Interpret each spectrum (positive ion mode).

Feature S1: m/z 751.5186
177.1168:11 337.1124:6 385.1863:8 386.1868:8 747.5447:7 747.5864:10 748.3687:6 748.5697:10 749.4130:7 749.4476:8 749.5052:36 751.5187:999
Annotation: Ion formula probably C37H76NaO13+. This ion alone may not settle the call. Elutes at 383 s.

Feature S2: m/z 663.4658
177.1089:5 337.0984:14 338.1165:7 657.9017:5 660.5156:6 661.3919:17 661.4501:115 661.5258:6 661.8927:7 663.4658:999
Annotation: Ion formula probably C33H68NaO11+. This ion alone may not settle the call. Elutes at 383 s.

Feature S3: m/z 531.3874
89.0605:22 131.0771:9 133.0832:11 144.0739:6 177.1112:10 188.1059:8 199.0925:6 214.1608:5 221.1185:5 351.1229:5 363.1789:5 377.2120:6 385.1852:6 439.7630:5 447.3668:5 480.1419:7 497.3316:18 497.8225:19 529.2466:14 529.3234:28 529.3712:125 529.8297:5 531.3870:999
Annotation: Ion formula probably C27H56NaO8+. This ion alone may not settle the call. Elutes at 383 s.

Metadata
Source: Homo sapiens
Mass spectrometer: maXis
This injection: material: feces
Data set: Danone fermentation study
Keywords: fecal, fermentation, fermented foods
